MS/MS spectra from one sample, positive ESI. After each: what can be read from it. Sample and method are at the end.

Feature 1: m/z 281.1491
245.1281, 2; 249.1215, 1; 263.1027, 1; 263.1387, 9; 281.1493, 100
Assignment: Tentative composition C14H21N2O4+. Estimated probability 0.80. Eluted at 37 s.
Chance of each structure for C14H20N2O4 [M+H]+: O=C(O)CCCCCCCC(=O)Nc1ncccc1O (in silico): 0.06 | CCC(C)C(N=Cc1c(CO)cnc(C)c1O)C(=O)O: 0.04 | other: 0.90
Peaks: m/z 245.1281 C14H17N2O2+ (loss of 2 H2O) | m/z 249.1215 C13H17N2O3+ (loss of CH4O) | m/z 263.1387 C14H19N2O3+ (loss of H2O) | m/z 281.1493 C14H21N2O4+ (precursor)

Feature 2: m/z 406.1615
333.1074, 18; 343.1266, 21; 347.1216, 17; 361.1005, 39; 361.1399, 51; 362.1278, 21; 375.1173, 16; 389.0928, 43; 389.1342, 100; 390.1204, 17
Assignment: Mass differences fit NH3 to 389.1342, CH5N to 375.1173, CH3NO to 361.1399. No formula scored well. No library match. Eluted at 99 s.

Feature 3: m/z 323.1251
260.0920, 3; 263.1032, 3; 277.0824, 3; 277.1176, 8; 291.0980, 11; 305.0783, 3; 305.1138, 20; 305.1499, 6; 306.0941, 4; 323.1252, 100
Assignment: Mass differences fit H2O to 305.1138, CH4O to 291.0980, C2H6O to 277.0824, C2H4O2 to 263.1032. Formula candidates: C13H24O7P+ (59% of fragment height); C18H20NaO4+ (56% of fragment height). Top candidate: [M+H]+ of C13H23O7P. If C13H24O7P+: assigned ions: 305.1138 C13H22O6P+, 291.0980 C12H20O6P+, 277.1176 C12H22O5P+, 277.0824 C11H18O6P+, 263.1032 C11H20O5P+. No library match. Eluted at 60 s.

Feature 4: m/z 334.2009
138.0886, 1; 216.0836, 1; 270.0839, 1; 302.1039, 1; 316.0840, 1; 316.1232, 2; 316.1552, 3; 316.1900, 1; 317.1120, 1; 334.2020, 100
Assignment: Mass differences fit H2O to 316.1900. No formula scored well. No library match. Eluted at 44 s.

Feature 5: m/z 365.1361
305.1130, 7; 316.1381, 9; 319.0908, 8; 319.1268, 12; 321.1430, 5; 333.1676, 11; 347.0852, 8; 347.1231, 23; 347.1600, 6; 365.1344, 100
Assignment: No formula scored well. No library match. Eluted at 62 s.

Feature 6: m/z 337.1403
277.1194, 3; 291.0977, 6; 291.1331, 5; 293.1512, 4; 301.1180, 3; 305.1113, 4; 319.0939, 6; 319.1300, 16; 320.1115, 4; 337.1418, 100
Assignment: Mass differences fit H2O to 319.1300, 2 H2O to 301.1180, CH2O2 to 291.1331, C2H6O to 291.0977. No formula scored well. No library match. Eluted at 94 s.

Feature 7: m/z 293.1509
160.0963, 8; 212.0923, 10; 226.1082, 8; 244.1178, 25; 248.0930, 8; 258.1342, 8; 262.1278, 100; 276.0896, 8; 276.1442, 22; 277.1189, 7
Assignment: Probably not a sample metabolite as such: calcium adduct ion, CaC12H26N2O2Na+. Estimated probability 0.54. Eluted at 57 s.

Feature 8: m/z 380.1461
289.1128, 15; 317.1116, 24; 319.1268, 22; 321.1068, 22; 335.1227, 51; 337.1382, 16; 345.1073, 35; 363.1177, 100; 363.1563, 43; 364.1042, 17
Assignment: Mass differences fit NH3 to 363.1177, H2O + NH3 to 345.1073. No formula scored well. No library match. Eluted at 60 s.

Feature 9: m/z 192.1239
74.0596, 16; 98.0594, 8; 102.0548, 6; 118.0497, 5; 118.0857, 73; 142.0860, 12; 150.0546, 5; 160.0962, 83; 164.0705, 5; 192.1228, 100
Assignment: Ion C8H18NO4+, likely [M+H]+ of C8H17NO4; structure open. Estimated probability 0.86. Eluted at 51 s.
Peaks: m/z 74.0596 C3H8NO+ (loss of C5H10O3) | m/z 98.0594 C5H8NO+ (loss of C3H10O3) | m/z 102.0548 C4H8NO2+ (loss of C4H10O2) | m/z 118.0497 C4H8NO3+ (loss of C4H10O) | m/z 118.0857 C5H12NO2+ (loss of C3H6O2) | m/z 142.0860 C7H12NO2+ (loss of CH6O2) | m/z 160.0962 C7H14NO3+ (loss of CH4O) | m/z 192.1228 C8H18NO4+ (precursor)

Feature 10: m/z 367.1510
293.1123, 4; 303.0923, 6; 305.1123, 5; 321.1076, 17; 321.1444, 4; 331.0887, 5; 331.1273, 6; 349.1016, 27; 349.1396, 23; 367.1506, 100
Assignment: Tentative composition C17H23N2O7+. A better scan would help confirm this. Eluted at 87 s.

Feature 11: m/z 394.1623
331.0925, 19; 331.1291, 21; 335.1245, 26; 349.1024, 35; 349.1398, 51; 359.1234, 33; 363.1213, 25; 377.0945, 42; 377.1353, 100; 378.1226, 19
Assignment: Mass differences fit NH3 to 377.1353, H2O + NH3 to 359.1234, CH3NO to 349.1398. No formula scored well. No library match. Eluted at 79 s.

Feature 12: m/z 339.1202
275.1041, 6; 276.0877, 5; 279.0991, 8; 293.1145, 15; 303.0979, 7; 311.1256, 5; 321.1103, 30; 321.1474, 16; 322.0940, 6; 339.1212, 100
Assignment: Mass differences fit 2 H2O to 303.0979, CH2O2 to 293.1145, C2H4O2 to 279.0991, CH2O2 + H2O to 275.1041. No formula scored well. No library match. Eluted at 79 s.

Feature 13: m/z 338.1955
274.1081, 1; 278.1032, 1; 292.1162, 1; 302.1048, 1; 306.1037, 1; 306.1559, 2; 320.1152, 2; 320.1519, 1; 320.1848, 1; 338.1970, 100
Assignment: Mass differences fit H2O to 320.1848. No formula scored well. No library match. Eluted at 42 s.

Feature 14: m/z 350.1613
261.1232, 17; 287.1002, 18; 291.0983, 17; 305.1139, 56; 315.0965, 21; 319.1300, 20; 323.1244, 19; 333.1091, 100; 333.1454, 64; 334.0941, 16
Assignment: Reads as metal adduct ion. Estimated probability 0.85. Eluted at 88 s.

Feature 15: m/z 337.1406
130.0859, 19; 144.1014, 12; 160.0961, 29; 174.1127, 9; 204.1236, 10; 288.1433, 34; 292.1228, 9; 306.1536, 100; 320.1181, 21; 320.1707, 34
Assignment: Fragments with one fitting formula: 160.0961 C7H14NO3+, 144.1014 C7H14NO2+, 130.0859 C6H12NO2+. No formula scored well. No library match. Eluted at 56 s.

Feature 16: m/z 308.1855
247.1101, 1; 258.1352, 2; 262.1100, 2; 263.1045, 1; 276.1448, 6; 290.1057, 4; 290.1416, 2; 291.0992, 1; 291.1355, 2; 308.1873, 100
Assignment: Probably not a sample metabolite as such: calcium adduct ion, CaC12H29N4ONa+. Estimated probability 0.60. Eluted at 82 s.

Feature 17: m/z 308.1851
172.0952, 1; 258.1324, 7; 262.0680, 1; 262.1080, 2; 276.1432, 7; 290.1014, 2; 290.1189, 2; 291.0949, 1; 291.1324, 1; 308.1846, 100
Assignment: Tentative composition C17H26NO4+. Eluted at 54 s.

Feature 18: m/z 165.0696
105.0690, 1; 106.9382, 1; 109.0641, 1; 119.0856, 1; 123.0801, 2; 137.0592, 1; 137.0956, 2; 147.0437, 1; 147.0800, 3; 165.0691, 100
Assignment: No formula scored well. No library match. Eluted at 47 s.

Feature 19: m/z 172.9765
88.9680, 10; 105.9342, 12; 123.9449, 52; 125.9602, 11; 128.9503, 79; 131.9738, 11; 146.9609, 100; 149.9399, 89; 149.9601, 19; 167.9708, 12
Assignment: Reads as inorganic or metal-containing ion. Estimated probability 0.80. Eluted at 49 s.

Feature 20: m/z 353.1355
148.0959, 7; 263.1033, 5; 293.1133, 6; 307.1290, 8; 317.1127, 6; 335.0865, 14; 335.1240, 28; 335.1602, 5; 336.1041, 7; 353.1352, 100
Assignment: Mass differences fit H2O to 335.1240, 2 H2O to 317.1127, CH2O2 to 307.1290, C2H4O2 to 293.1133. Fragments with one fitting formula: 148.0959 C6H14NO3+. No formula scored well. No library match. Eluted at 55 s.

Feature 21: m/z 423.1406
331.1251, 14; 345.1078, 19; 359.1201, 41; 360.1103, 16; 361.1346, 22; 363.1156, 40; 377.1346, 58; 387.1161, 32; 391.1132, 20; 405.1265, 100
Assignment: Mass differences fit CH4O to 391.1132, CH2O2 to 377.1346. No formula scored well. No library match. Eluted at 98 s.

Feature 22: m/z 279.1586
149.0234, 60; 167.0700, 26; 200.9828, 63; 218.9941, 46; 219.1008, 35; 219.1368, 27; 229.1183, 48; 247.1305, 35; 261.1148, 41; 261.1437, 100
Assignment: The ion is C16H23O4+. Eluted at 50 s.

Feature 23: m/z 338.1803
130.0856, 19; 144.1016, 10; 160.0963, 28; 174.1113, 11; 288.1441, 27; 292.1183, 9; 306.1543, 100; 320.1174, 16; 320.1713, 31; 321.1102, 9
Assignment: Ion C14H28NO8+, likely [M+H]+ of C14H27NO8; structure open. Estimated probability 0.78. Eluted at 54 s.
Peaks: m/z 130.0856 C6H12NO2+ | m/z 144.1016 C7H14NO2+ (loss of C7H14O6) | m/z 160.0963 C7H14NO3+ (loss of C7H14O5) | m/z 174.1113 C8H16NO3+ (loss of C6H12O5) | m/z 288.1441 C13H22NO6+ (loss of CH6O2) | m/z 306.1543 C13H24NO7+ (loss of CH4O)

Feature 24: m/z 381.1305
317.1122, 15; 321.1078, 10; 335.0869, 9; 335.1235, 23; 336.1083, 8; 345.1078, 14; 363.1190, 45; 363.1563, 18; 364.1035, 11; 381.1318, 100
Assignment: Reads as metal adduct ion. Estimated probability 0.64. Eluted at 74 s.

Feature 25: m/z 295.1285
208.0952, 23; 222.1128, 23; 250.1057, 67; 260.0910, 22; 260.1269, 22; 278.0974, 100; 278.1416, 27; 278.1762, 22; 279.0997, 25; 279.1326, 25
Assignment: The ion is C14H19N2O5+. A better scan would help confirm this. Much of the strong signal is not assigned to this ion. Eluted at 97 s.

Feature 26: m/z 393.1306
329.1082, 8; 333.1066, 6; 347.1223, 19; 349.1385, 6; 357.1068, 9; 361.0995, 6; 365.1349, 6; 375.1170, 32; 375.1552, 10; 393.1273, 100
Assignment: Mass differences fit CO to 365.1349. No formula scored well. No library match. Eluted at 88 s.

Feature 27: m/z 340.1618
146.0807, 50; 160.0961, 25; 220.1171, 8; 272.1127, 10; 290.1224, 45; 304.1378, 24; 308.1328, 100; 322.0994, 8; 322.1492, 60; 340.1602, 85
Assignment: Fragments with one fitting formula: 160.0961 C7H14NO3+, 146.0807 C6H12NO3+. No formula scored well. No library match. Eluted at 51 s.

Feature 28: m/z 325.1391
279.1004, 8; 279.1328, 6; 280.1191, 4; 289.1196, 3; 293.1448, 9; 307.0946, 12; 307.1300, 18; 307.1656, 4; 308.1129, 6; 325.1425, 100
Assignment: Mass differences fit NH3 to 308.1129, CH2O2 to 279.1328. No formula scored well. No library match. Eluted at 63 s.

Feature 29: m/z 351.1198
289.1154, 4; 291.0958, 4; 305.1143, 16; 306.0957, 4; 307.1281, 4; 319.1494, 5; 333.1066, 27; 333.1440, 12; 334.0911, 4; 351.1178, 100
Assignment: Mass differences fit CH2O2 to 305.1143. No formula scored well. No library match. Eluted at 64 s.

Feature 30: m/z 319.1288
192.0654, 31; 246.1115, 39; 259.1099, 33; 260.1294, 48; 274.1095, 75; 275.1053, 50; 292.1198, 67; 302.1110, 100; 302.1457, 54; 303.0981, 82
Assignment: Tentative composition C16H19N2O5+. This ion alone may not settle the call. Eluted at 63 s.

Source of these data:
Source given for the study: environmental samples
Instrument: Q Exactive
Study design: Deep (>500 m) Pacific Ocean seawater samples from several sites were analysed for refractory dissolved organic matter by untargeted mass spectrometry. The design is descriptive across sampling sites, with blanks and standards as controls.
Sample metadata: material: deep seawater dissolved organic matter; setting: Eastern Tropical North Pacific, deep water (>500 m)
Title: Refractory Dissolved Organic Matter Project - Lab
